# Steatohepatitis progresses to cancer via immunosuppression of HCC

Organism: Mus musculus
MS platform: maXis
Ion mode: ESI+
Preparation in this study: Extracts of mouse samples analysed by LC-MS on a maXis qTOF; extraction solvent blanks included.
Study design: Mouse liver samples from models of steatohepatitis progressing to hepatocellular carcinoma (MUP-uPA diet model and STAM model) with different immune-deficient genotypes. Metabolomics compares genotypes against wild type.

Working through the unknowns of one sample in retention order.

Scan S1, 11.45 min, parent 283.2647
283.2632: 96 <precursor>, 267.2709: 11, 255.9702: 12, 252.2747: 11, 252.1251: 12, 237.2226: 100 <C16H29O+ (C2H6O lost)>, 220.2174: 17, 219.2115: 19 <C16H27+ (C2H8O2 lost)>, 177.1770: 12, 163.1503: 17, 154.1318: 10, 153.1628: 12 <C11H21+>, 149.1340: 14 <C11H17+>, 135.1165: 24 <C10H15+>, 121.1024: 15 <C9H13+>, 111.1185: 18 <C8H15+>, 97.0983: 15, 85.0996: 18
Interpretation: Likely the lipid FA 16:1 ethyl ester (C18H34O2, [M+H]+). (p = 0.75)

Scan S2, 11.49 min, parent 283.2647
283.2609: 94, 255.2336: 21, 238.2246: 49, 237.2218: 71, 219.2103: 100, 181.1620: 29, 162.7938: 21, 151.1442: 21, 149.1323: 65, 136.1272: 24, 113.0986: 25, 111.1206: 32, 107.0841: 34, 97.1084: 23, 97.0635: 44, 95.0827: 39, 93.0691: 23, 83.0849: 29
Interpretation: Mass differences fit C2H4 to 255.2336, C2H6O to 237.2218. Fragments with one fitting formula: 83.0849 C6H11+. Ranked ion formulas (unconfirmed): C18H35O2+ (score 0.31, explains 36%). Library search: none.

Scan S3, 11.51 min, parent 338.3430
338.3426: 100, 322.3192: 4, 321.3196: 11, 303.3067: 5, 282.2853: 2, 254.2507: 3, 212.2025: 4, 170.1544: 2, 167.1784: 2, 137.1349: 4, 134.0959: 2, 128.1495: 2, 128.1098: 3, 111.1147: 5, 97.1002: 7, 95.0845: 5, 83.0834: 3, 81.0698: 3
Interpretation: The ion is C22H44NO+.

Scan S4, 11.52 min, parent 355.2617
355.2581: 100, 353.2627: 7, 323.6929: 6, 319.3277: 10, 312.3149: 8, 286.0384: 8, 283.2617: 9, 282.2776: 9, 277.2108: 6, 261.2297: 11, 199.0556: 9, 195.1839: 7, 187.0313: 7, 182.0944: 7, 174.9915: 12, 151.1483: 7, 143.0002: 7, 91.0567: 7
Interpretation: Ion formula probably C22H36NaO2+. This scan alone may not settle the call.

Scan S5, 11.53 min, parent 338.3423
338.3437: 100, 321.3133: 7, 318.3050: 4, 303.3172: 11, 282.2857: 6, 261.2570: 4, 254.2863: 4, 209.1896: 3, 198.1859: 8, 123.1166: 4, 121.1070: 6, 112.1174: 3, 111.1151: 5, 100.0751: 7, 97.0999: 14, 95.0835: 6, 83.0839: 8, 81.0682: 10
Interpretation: The ion is C22H44NO+.

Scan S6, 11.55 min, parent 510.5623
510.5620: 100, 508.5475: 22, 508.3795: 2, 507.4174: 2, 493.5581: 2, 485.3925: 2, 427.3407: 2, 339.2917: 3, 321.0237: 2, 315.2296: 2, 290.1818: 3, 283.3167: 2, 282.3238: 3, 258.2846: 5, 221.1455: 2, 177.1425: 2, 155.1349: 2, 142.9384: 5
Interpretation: Ion formula probably C34H72NO+. This scan alone may not settle the call.

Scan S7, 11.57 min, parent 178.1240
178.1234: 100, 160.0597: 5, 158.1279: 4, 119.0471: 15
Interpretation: The ion is C11H16NO+. This scan alone may not settle the call.

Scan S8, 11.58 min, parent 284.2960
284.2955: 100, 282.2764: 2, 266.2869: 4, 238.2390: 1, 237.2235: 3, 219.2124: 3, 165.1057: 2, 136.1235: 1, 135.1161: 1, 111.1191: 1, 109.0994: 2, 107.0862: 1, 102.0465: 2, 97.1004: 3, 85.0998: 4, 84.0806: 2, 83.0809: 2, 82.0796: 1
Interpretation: The ion is C18H38NO+.

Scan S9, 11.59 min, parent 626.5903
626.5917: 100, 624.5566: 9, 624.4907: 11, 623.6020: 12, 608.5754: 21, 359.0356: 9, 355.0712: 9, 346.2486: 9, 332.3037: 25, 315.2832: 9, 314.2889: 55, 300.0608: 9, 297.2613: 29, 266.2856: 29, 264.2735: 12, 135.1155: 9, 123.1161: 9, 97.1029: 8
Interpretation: Fragments with one fitting formula: 97.1029 C7H13+. No confident formula. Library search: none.

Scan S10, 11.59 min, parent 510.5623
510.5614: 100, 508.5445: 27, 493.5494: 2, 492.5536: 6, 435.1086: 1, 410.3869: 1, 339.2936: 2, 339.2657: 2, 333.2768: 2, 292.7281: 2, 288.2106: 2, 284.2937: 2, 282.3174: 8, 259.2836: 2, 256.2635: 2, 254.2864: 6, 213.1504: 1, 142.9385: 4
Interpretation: Ion formula probably C34H72NO+.

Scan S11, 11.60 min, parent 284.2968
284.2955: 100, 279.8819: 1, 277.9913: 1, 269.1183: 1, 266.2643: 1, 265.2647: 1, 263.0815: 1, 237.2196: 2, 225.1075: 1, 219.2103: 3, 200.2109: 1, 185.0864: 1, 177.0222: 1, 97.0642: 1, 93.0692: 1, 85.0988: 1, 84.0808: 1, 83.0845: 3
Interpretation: The ion is C18H38NO+. This scan alone may not settle the call.

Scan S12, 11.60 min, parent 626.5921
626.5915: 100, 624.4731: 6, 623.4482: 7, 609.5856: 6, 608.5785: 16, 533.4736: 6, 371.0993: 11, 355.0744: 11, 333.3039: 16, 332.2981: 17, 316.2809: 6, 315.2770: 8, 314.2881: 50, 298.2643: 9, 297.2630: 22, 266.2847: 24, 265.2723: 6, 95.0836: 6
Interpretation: Mass differences fit H2O to 608.5785. Ranked ion formulas (unconfirmed): C39H80NO2S+ (score 0.08, explains 56%). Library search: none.

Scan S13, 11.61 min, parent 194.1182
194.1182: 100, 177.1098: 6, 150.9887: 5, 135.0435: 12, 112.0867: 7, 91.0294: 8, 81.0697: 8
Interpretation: Ion formula probably C11H16NO2+.

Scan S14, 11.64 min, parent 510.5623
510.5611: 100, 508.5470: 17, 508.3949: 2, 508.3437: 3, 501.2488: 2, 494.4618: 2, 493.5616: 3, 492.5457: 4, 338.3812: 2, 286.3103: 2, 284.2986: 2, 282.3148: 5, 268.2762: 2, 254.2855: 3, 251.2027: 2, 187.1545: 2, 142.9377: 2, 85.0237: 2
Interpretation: Ion formula probably C34H72NO+.

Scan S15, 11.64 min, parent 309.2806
309.2781: 48, 265.2486: 13, 264.2462: 14, 263.2330: 100, 246.2283: 22, 245.2270: 58 <C18H29+ (C2H8O2 lost)>, 219.2136: 15, 212.1696: 12, 191.1839: 11, 179.1798: 14 <C13H23+>, 163.1474: 18 <C12H19+>, 151.1447: 12, 149.1294: 26, 125.1318: 21 <C9H17+>, 121.1021: 28 <C9H13+>, 115.0765: 15 <C6H11O2+>, 109.1009: 15 <C8H13+>, 95.0847: 47 <C7H11+>
Interpretation: The ion is C20H37O2+. (p = 0.98)

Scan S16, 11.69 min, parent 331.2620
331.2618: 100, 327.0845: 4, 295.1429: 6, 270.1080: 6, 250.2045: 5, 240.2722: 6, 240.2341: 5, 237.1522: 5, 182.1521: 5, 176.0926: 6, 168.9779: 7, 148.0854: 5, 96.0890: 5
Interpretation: Ion formula probably C22H35O2+. This scan alone may not settle the call.

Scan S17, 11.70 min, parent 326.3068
324.3171: 4, 309.2867: 7, 287.3214: 3, 286.3077: 6, 285.3001: 28, 284.2972: 100 <C18H38NO+ (C2H2O lost)>, 284.2410: 5, 266.2898: 5, 264.2432: 3, 263.2401: 7 <C18H31O+ (C2H9NO lost)>, 245.2142: 3, 242.1365: 3, 195.1287: 3, 172.2036: 3, 161.1333: 3, 139.1061: 3, 85.0807: 4, 81.0640: 5
Interpretation: The ion is C20H40NO2+. This scan alone may not settle the call. (p = 0.95)

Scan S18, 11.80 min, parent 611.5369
611.5369: 100 <precursor>, 609.4886: 5, 608.5062: 4, 594.4674: 4, 425.4000: 6 <C27H53O3+>, 387.3263: 6 <C21H43N2O4+>, 370.3193: 6, 369.3149: 14 <C21H41N2O3+>, 366.3015: 5 <C22H40NO3+>, 352.2795: 11, 351.3000: 25 <C21H39N2O2+>, 311.2919: 5, 282.2848: 5, 149.1346: 4, 137.1376: 4, 133.0979: 4 <C5H13N2O2+>, 116.0704: 6 <C5H10NO2+>, 115.0868: 37 <C5H11N2O+>
Interpretation: Likely NAOrn 15:0/16:0, CCCCCCCCCCCCCCC(=O)OC(CCCCCCCC)CCCCCCC(=O)NC(CCCN)C(=O)O or a close isomer (C36H70N2O5, [M+H]+). Likely class: Carboxylic acids and derivatives. (p = 0.84).
Possible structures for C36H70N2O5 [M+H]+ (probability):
NAOrn 15:0/16:0, CCCCCCCCCCCCCCC(=O)OC(CCCCCCCC)CCCCCCC(=O)NC(CCCN)C(=O)O (22%)
5-amino-2-(9-decanoyloxyhenicosanoylamino)pentanoic acid, CCCCCCCCCCCCC(CCCCCCCC(=O)NC(CCCN)C(=O)O)OC(=O)CCCCCCCCC (10%)
5-amino-2-(9-dodecanoyloxynonadecanoylamino)pentanoic acid, CCCCCCCCCCCC(=O)OC(CCCCCCCCCC)CCCCCCCC(=O)NC(CCCN)C(=O)O (5%)
5-amino-2-(9-undecanoyloxyicosanoylamino)pentanoic acid, CCCCCCCCCCCC(CCCCCCCC(=O)NC(CCCN)C(=O)O)OC(=O)CCCCCCCCCC (5%)
other (58%)

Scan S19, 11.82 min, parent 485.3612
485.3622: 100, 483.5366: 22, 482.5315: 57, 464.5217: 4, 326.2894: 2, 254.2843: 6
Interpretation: Ion formula probably C29H50NaO4+. This ion alone may not settle the call.

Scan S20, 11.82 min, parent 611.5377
611.5329: 100 <precursor>, 608.4762: 8, 594.5325: 4, 387.3299: 4, 370.3136: 6, 369.3128: 14 <C21H41N2O3+>, 357.3072: 5, 352.2934: 9, 351.3020: 12 <C21H39N2O2+>, 334.2987: 4, 333.2916: 6 <C21H37N2O+>, 265.2526: 4 <C18H33O+>, 263.2343: 4 <C13H31N2O3+>, 133.0991: 5, 116.0902: 4, 116.0716: 4 <C5H10NO2+>, 115.0867: 27 <C5H11N2O+>, 96.0848: 4
Interpretation: Likely NAOrn 15:0/16:0, CCCCCCCCCCCCCCC(=O)OC(CCCCCCCC)CCCCCCC(=O)NC(CCCN)C(=O)O or a close isomer (C36H70N2O5, [M+H]+). (p = 0.75)

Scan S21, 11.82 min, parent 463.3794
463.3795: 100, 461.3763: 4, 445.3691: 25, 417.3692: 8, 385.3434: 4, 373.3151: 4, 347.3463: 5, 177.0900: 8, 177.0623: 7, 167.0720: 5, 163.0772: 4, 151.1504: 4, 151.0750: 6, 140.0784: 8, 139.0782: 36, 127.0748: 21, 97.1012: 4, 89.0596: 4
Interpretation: The ion is C29H51O4+. This scan alone may not settle the call.

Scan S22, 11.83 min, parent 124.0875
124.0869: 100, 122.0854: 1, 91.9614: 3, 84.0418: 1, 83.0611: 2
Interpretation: The ion is C6H10N3+. This scan alone may not settle the call.

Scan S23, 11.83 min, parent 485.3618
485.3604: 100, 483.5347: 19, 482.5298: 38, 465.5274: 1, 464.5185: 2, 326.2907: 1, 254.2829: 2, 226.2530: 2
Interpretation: Ion formula probably C29H50NaO4+. This ion alone may not settle the call.

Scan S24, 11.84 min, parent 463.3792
463.3793: 100 <precursor>, 446.3644: 5, 445.3697: 19 <C29H49O3+ (H2O lost)>, 417.3698: 8, 373.3075: 2, 319.3003: 6 <C22H39O+>, 189.1335: 3, 167.0678: 2, 151.0754: 3 <C9H11O2+>, 140.0816: 3, 139.0764: 26 <C8H11O2+>, 136.0813: 3, 127.0733: 4, 125.0963: 3 <C8H13O+>, 125.0613: 3 <C7H9O2+>, 123.0806: 3 <C8H11O+>, 99.1109: 2, 83.0844: 6 <C6H11+>
Interpretation: Ion formula probably C29H51O4+. (p = 0.87)

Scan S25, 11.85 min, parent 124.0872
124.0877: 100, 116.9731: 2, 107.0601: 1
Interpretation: The ion is C6H10N3+. This scan alone may not settle the call.
